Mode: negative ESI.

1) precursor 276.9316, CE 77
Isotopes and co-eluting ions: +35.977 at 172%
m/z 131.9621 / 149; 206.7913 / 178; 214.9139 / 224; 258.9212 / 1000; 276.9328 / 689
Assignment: Reads as inorganic or metal-containing ion. Retention time: 8.0 min.

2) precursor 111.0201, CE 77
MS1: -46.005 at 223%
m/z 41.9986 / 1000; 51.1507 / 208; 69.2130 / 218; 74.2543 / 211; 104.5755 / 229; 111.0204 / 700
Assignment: Ion formula C4H3N2O2-; adduct and structure open. A better scan would help confirm this. Retention time: 10.9 min.
Fragment ions: m/z 41.9986 CNO- loss of C3H3NO; m/z 111.0204 precursor

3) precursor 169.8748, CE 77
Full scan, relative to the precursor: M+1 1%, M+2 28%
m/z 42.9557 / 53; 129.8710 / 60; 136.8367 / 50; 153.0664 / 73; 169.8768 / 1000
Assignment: Reads as inorganic or metal-containing ion. Retention time: 11.3 min.

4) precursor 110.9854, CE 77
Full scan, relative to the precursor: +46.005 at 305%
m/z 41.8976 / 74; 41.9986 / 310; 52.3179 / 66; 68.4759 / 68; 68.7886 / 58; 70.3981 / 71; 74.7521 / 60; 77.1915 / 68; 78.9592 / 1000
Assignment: Likely formula CH5O4P ([M-H]-, ion CH4O4P-). Retention time: 11.4 min.
Possible structures for CH5O4P [M-H]- (probability): Methyl dihydrogen phosphate, COP(=O)(O)O: 0.21; (Hydroxymethyl)phosphonic acid, O=P(O)(O)CO: 0.08; none of these: 0.71
Fragment ions: m/z 78.9592 O3P- loss of CH4O

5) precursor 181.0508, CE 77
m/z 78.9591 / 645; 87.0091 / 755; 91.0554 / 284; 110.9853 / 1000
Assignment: Best ion formula, uncertain: C9H9O4-. Much of the strong signal is not assigned to this ion. The spectrum may be mixed. Retention time: 11.6 min.

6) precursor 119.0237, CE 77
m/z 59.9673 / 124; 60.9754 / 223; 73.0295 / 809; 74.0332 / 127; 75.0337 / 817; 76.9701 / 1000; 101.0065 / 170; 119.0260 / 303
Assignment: Mass differences fit CO2 to 75.0337. The spectrum may be mixed. Retention time: 11.9 min.

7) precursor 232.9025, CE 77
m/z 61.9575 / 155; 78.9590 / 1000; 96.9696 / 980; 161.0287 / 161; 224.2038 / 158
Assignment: Reads as inorganic or metal-containing ion. Retention time: 12.6 min.

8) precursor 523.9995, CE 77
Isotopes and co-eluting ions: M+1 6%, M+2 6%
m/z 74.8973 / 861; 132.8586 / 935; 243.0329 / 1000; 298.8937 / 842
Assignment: Reads as inorganic or metal-containing ion. Retention time: 12.7 min.

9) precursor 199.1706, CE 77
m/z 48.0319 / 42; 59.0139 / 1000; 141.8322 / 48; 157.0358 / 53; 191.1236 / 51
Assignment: Likely formula C12H24O2 ([M-H]-, ion C12H23O2-). The spectrum may be mixed. Retention time: 18.1 min.
Possible structures for C12H24O2 [M-H]- (probability): Decyl acetate, CCCCCCCCCCOC(C)=O: 0.28; 7-methylnonyl acetate, CCC(C)CCCCCCOC(C)=O: 0.05; none of these: 0.67
Fragment ions: m/z 59.0139 C2H3O2-

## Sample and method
Sample origin: Escherichia coli
MS platform: Thermo Orbitrap Exploris 240
Dose: 4x MIC
Material: bacterial cell pellet
Time: 0 h
Strain: clinical isolate
Data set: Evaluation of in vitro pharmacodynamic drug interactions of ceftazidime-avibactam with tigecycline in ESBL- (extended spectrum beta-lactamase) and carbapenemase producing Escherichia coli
